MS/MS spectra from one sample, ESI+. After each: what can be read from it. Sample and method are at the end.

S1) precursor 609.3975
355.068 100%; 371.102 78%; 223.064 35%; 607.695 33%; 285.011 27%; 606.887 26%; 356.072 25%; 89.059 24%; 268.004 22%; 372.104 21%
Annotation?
Small ions: 89.059 C4H9O2+. Often a marker: 89.059 (polyethylene glycol unit); isomers are possible. Retention 8.2 min.

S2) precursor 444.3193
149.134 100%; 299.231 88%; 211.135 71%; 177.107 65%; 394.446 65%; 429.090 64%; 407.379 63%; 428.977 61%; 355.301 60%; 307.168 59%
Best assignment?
Small ions: 149.134 C11H17+. Retention 8.4 min.

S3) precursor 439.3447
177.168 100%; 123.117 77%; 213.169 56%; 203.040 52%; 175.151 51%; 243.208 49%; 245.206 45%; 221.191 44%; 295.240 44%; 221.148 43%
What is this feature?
Small ions: 123.117 C9H15+. Retention 8.3 min.

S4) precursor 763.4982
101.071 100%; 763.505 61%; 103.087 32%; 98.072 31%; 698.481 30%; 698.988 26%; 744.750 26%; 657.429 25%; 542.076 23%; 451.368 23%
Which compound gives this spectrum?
Small ions: 103.087 C4H11N2O+, 101.071 C4H9N2O+. Retention 9.4 min.

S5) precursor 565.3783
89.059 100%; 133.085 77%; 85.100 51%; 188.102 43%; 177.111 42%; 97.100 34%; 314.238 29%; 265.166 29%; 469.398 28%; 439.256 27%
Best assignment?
Small ions: 97.100 C7H13+, 89.059 C4H9O2+, 85.100 C6H13+. Often a marker: 89.059 (polyethylene glycol unit); isomers are possible. Retention 8.3 min.

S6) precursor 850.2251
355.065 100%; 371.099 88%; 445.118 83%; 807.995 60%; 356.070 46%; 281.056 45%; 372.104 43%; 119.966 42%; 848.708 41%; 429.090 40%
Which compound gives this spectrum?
Likely siloxane background ion. A better scan would help confirm this. Confidence 0.90. Retention 9.6 min.

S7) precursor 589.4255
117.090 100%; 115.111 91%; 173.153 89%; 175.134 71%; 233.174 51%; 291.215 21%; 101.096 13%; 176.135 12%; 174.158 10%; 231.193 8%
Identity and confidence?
Formula candidates: C32H61O9+ 0.10. Retention 8.9 min.

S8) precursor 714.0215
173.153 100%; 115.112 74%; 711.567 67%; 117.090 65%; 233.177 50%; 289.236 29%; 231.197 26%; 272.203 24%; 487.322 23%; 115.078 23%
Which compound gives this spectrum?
Not annotated. Retention 9.7 min.

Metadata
Sample origin: Homo sapiens
MS platform: maXis
Study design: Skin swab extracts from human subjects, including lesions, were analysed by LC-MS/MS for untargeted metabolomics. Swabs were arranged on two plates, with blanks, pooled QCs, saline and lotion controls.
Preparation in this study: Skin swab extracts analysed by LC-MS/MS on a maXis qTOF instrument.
Material: skin swab extract
Data set: skin swabs
MassIVE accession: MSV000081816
